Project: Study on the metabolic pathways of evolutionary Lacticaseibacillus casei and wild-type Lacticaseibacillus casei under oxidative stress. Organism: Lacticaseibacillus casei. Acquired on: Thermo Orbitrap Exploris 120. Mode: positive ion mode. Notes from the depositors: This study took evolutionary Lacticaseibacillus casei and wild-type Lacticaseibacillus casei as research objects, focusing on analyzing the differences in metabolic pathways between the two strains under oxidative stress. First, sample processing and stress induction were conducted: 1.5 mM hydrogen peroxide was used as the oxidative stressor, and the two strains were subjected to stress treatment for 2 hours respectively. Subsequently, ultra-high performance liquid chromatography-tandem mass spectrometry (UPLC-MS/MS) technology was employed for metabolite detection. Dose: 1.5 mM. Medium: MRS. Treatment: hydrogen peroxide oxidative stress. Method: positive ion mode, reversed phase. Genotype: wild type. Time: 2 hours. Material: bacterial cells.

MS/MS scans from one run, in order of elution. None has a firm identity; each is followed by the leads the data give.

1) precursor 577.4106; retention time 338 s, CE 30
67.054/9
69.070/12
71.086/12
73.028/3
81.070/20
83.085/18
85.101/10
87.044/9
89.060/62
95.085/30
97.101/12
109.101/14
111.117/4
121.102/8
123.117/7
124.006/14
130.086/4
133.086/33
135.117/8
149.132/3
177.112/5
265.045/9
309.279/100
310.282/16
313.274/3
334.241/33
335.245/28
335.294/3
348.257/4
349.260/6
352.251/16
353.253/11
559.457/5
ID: Small ions: 135.117 C10H15+, 133.086 C6H13O3+, 123.117 C9H15+, 121.102 C9H13+, 109.101 C8H13+, 97.101 C7H13+, 95.085 C7H11+, 89.060 C4H9O2+, 87.044 C4H7O2+, 85.101 C6H13+, 83.085 C6H11+, 81.070 C6H9+, 71.086 C5H11+, 69.070 C5H9+, 67.054 C5H7+. Possible markers: 133.086 (polyethylene glycol unit), 89.060 (polyethylene glycol unit). The spectrum may be mixed.

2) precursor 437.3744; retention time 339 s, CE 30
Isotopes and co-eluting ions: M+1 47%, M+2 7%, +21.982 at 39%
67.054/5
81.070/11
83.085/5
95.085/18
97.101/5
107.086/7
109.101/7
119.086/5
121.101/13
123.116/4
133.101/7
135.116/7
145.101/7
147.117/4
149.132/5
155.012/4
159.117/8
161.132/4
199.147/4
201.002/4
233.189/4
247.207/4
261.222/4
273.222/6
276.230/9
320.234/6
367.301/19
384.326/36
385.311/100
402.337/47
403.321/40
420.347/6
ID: Losses from the precursor: H2O + NH3 to 402.337. Candidate ion formulas, none certain: C26H49N2O3+, score 0.56. Top candidate: [M+H]+ of C26H48N2O3. Assuming C26H49N2O3+: fragment formulas: 420.347 C26H46NO3+, 402.337 C26H44NO2+, 384.326 C26H42NO+, 233.189 C16H25O+, 159.117 C12H15+, 149.132 C11H17+, 145.101 C11H13+, 135.116 C10H15+, 133.101 C10H13+, 123.116 C9H15+, 121.101 C9H13+, 119.086 C9H11+, 109.101 C8H13+, 107.086 C8H11+, 97.101 C7H13+, 95.085 C7H11+, 83.085 C6H11+, 81.070 C6H9+, 67.054 C5H7+.

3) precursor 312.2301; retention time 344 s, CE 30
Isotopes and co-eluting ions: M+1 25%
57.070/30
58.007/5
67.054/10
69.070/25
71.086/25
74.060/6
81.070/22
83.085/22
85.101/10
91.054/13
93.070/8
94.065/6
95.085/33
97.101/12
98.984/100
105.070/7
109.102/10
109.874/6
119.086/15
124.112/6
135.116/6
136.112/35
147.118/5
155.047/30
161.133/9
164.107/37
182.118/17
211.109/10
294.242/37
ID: Small ions: 164.107 C10H14NO+, 136.112 C9H14N+, 135.116 C10H15+, 124.112 C8H14N+, 119.086 C9H11+, 105.070 C8H9+, 97.101 C7H13+, 95.085 C7H11+, 94.065 C6H8N+, 93.070 C7H9+, 91.054 C7H7+, 85.101 C6H13+, 83.085 C6H11+, 81.070 C6H9+, 74.060 C3H8NO+, 71.086 C5H11+, 69.070 C5H9+, 67.054 C5H7+, 57.070 C4H9+.

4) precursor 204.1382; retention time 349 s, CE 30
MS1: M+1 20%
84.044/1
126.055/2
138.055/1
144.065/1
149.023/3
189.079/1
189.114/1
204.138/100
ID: Small ions: 84.044 C4H6NO+. Possible markers: 84.044 (glutamate or glutamine fragment).

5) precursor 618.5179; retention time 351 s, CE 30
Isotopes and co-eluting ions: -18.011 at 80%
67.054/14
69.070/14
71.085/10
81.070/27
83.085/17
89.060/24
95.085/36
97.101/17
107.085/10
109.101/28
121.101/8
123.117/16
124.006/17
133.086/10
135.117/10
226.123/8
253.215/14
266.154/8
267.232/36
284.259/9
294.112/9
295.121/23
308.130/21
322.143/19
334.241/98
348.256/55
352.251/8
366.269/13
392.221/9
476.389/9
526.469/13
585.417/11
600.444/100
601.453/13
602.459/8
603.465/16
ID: Tentative composition C39H69O5+. What was isolated is the M+1 isotope of that ion.

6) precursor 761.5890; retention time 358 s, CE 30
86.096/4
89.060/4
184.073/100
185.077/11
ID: Likely the lipid PC 34:1 (C42H82NO8P, [M+H]+). What was isolated is the M+1 isotope of that ion. Confidence 0.87. The spectrum may be mixed.

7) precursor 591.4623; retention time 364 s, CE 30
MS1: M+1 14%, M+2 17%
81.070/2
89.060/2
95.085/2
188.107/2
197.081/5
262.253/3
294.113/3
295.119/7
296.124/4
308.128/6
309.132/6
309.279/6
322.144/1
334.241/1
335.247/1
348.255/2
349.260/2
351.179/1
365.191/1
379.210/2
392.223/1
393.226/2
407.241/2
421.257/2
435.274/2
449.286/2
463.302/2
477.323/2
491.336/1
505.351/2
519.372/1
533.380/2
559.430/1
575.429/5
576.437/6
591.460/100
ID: Small ions: 95.085 C7H11+, 89.060 C4H9O2+, 81.070 C6H9+. Possible markers: 89.060 (polyethylene glycol unit).

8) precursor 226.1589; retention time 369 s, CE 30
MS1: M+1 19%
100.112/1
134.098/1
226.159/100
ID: Ion formula C16H20N+; adduct and structure open. A better scan would help confirm this. Confidence 0.97.
Annotated peaks: m/z 226.159 C16H20N+ precursor | m/z 100.112 C6H14N+

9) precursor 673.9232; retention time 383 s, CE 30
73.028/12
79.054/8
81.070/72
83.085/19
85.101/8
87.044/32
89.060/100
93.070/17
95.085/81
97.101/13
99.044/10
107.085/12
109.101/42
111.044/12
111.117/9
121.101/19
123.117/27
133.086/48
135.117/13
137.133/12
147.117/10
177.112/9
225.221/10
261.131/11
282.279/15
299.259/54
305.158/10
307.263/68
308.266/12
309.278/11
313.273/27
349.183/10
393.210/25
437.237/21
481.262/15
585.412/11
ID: Small ions: 147.117 C11H15+, 137.133 C10H17+, 135.117 C10H15+, 133.086 C6H13O3+, 123.117 C9H15+, 121.101 C9H13+, 111.117 C8H15+, 111.044 C6H7O2+, 109.101 C8H13+, 107.085 C8H11+, 99.044 C5H7O2+, 97.101 C7H13+, 95.085 C7H11+, 93.070 C7H9+, 89.060 C4H9O2+, 87.044 C4H7O2+, 85.101 C6H13+, 83.085 C6H11+, 81.070 C6H9+, 79.054 C6H7+, 73.028 C3H5O2+. Possible markers: 133.086 (polyethylene glycol unit), 89.060 (polyethylene glycol unit). The spectrum may be mixed.

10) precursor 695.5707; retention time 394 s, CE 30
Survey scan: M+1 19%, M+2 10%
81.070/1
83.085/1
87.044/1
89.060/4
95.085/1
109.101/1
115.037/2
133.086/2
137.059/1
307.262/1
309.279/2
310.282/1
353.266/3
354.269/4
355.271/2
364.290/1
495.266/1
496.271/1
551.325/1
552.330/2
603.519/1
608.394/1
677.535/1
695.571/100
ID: Tentative composition C40H78NaO7+. What was isolated is the M+2 isotope of that ion. Confidence 0.62.

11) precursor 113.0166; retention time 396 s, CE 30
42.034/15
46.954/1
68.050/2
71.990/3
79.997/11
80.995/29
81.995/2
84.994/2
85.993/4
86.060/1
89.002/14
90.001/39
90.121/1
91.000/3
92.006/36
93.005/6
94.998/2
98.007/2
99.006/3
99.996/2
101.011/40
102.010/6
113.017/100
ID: Not annotated.

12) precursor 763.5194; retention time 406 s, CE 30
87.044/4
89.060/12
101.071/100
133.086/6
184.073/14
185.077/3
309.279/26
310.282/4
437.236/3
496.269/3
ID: Small ions: 133.086 C6H13O3+, 101.071 C4H9N2O+, 89.060 C4H9O2+. The spectrum may be mixed.

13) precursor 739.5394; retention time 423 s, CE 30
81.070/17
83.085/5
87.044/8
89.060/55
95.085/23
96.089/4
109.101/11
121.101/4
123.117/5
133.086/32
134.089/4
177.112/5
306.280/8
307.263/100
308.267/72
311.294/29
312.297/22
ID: [M+NH4]+ of C38H72O12; a weak lead is CCCCCC=CCC=CCCCCCCCC(=O)OCCOCCOCCOCCOCCOCCOCCOCCOCCOCCO or something close to it. What was isolated is the M+1 isotope of that ion. Confidence 0.61. The spectrum may be mixed.

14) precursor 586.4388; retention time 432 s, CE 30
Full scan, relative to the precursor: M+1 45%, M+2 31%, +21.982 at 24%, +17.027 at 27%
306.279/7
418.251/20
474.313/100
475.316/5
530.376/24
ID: Ion C36H61NO3P+, likely [M+H]+ of C36H60NO3P; structure open. Confidence 0.81.
Annotated peaks: m/z 530.376 C32H53NO3P+ (loss of C4H8) | m/z 474.313 C28H45NO3P+ | m/z 418.251 C24H37NO3P+
Candidates for C36H60NO3P [M+H]+, with the chance of each: 0.11 CCCCN(CCCC)P(=O)(Oc1ccc(C(C)(C)C)cc1C(C)(C)C)Oc1ccc(C(C)(C)C)cc1C(C)(C)C (in silico) | 0.03 CC(C)(C)c1cc(C(C)(C)C)c(OP(N)(=O)Oc2c(C(C)(C)C)cc(C(C)(C)C)cc2C(C)(C)C)c(C(C)(C)C)c1 (in silico) | 0.86 not listed

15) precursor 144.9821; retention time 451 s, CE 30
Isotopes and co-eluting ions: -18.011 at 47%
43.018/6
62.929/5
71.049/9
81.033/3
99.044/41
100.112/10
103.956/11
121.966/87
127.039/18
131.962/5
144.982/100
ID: Likely inorganic or metal-containing ion. Confidence 0.80.

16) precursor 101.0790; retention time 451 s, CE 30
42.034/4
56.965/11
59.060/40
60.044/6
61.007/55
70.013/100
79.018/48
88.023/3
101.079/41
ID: Tentative composition C5H10NO+. What was isolated is the M+1 isotope of that ion. The spectrum may be mixed.

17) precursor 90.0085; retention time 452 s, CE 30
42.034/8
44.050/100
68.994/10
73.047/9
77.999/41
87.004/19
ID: Unknown. The spectrum may be mixed.

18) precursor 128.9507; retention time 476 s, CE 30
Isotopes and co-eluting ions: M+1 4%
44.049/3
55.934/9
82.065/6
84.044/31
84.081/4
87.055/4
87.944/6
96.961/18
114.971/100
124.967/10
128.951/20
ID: Reads as iron adduct ion (FeC2H3NO2+). Confidence 0.97.
